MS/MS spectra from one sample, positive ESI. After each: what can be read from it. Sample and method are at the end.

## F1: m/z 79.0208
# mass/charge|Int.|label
63.9974|100|
79.0206|36|precursor
61.0104|17|C2H5S+ (H2O lost)
48.9733|12|HOS+ (C2H6 lost)
46.9940|10|
62.0182|7|
62.9889|7|
45.9869|4|
ID: Likely Dimethyl sulfoxide, C[S+](C)[O-] (C2H6OS, [M+H]+). tR 3.4 min.
Structure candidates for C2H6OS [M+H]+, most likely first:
  Dimethyl sulfoxide, C[S+](C)[O-], p=78%
  other, p=22%

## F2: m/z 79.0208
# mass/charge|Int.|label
63.9974|100|
79.0210|43|precursor
61.0101|10|C2H5S+ (H2O lost)
46.9942|8|CH3S+ (CH4O lost)
62.9892|8|CH3OS+ (CH4 lost)
62.0180|7|
48.9737|7|HOS+ (C2H6 lost)
65.0000|5|
ID: Likely Dimethyl sulfoxide, C[S+](C)[O-] (C2H6OS, [M+H]+). tR 3.4 min.
Structure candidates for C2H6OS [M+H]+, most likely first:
  Dimethyl sulfoxide, C[S+](C)[O-], p=78%
  other, p=22%

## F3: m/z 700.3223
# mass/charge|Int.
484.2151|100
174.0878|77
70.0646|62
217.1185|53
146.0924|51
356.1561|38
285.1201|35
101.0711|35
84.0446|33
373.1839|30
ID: Small ions: 146.0924 C5H12N3O2+, 101.0711 C4H9N2O+, 84.0446 C4H6NO+, 70.0646 C4H8N+. tR 3.5 min.

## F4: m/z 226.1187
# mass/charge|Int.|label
70.0645|100|C4H8N+
84.0442|31|C4H6NO+
181.0976|30|C9H13N2O2+ (CH3NO lost)
86.0963|17|C5H12N+
209.0923|16|C10H13N2O3+ (NH3 lost)
210.0958|5|
125.0709|5|C6H9N2O+
84.0802|4|
79.0546|3|
121.0398|3|
ID: Likely formula C10H15N3O3 ([M+H]+, ion C10H16N3O3+). tR 3.6 min.
Structure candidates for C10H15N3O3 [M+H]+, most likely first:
  NC(=O)CCC1NC(=O)C2CCCN2C1=O (in silico), p=20%
  NC(=O)C1CCC(=O)N2CCCC2C(=O)N1, p=4%
  NC(=O)C1CCCN1C(=O)C1CCC(=O)N1, p=3%
  other, p=73%

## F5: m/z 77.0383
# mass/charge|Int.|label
51.0220|100|C4H3+ (C2H2 lost)
77.0387|63|precursor
50.0139|40|
65.0018|19|
52.0261|16|
49.0079|13|C4H+ (C2H4 lost)
50.9917|5|
73.0862|3|
ID: Ion formula probably C6H5+. This scan alone may not settle the call. tR 3.6 min.

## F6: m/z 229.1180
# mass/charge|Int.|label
84.0808|100|C5H10N+
70.0645|99|C4H8N+
129.1026|50|C6H13N2O+
86.0971|44|C5H12N+
166.0853|38|
110.0246|36|C5H4NO2+
175.0877|29|C10H11N2O+ (3 H2O lost)
141.1034|24|
130.0877|24|
159.0591|21|
ID: Likely formula C10H16N2O4 ([M+H]+, ion C10H17N2O4+). tR 3.6 min.

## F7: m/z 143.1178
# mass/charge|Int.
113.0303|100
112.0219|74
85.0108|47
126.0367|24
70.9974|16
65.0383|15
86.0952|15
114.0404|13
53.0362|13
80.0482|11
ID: Ion formula probably C7H15N2O+. This scan alone may not settle the call. Some main peaks are unassigned, so the spectrum may be mixed. tR 3.6 min.

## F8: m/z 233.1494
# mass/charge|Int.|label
74.0596|100|C3H8NO+
86.0962|23|C5H12N+
132.1021|16|C6H14NO2+
56.0492|11|C3H6N+
187.1446|7|C9H19N2O2+ (CH2O2 lost)
84.0441|4|C4H6NO+
57.0330|4|
69.0692|3|
142.1236|2|
169.1325|2|
ID: Likely formula C10H20N2O4 ([M+H]+, ion C10H21N2O4+). tR 3.6 min.
Structure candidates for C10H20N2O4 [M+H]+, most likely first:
  Threonylleucine, CC(C)CC(NC(=O)C(N)C(C)O)C(=O)O, p=30%
  Thr-Ile, CCC(C)C(NC(=O)C(N)C(C)O)C(=O)O, p=10%
  other, p=60%

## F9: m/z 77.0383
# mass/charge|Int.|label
77.0373|100|
51.0224|96|C4H3+ (C2H2 lost)
50.0138|55|
49.0066|35|C4H+ (C2H4 lost)
65.0023|28|
68.9928|10|
52.0252|10|
51.5830|4|
65.7118|4|
ID: Ion formula probably C6H5+. This scan alone may not settle the call. tR 3.6 min.

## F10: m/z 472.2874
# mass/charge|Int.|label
70.0642|100|C4H8N+
472.2885|96|precursor
244.1295|31|C10H18N3O4+
84.0797|22|
112.0875|15|C5H10N3+
410.2858|14|
217.1195|13|C10H13N6+
211.1571|13|
60.0553|11|
72.0807|10|C4H10N+
ID: Likely formula C20H37N7O6 ([M+H]+, ion C20H38N7O6+). This scan alone may not settle the call. tR 3.6 min.
Structure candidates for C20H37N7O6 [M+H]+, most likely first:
  CC(C)C(NC(=O)C(N)CCCNC(=N)N)C(=O)N1CCCC1C(=O)NC(C(=O)O)C(C)O (in silico), p=14%
  other, p=86%

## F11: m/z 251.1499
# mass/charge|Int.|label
110.0719|100|C5H8N3+
251.1503|53|precursor
120.0805|44|C8H10N+
178.1336|23|C10H16N3+ (C2H3NO2 lost)
70.0647|19|C4H8N+
83.0604|19|C4H7N2+
166.0867|18|C9H12NO2+ (C3H7N3 lost)
86.0962|17|C5H12N+
223.1565|15|C11H19N4O+ (CO lost)
166.0606|14|C7H8N3O2+ (C5H11N lost)
ID: Likely formula C12H18N4O2 ([M+H]+, ion C12H19N4O2+). tR 3.6 min.
Structure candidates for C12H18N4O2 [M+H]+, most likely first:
  Cyclo(histidyl-leucyl), CC(C)CC1NC(=O)C(Cc2cnc[nH]2)NC1=O, p=44%
  other, p=56%

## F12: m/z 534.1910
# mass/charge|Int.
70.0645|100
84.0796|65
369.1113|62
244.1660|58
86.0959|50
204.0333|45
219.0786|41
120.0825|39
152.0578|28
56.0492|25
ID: Small ions: 86.0959 C5H12N+, 70.0645 C4H8N+, 56.0492 C3H6N+. tR 3.6 min.

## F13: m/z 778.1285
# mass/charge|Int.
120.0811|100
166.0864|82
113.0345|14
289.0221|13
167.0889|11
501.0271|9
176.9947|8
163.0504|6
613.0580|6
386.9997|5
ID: Small ions: 120.0811 C8H10N+, 113.0345 C4H5N2O2+. tR 3.7 min.

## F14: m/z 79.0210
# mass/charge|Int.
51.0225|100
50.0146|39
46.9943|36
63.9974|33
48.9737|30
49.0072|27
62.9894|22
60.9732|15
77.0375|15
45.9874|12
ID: Ion formula probably C2H7OS+. This scan alone may not settle the call. tR 3.7 min.

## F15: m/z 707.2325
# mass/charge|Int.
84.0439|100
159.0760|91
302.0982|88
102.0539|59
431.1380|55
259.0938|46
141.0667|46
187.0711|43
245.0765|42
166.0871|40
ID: Small ions: 166.0871 C9H12NO2+, 159.0760 C6H11N2O3+, 84.0439 C4H6NO+. tR 3.7 min.

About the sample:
Organism: Pseudomonas aeruginosa
Mass spectrometer: timsTOF Pro
Sample: extract: methanol; material: bacterial cell pellet; time: grown to OD600 about 2; medium: LB medium; strain: isolate CH2682; method: reversed-phase C18 LC-MS, ESI positive, timsTOF Pro
Study: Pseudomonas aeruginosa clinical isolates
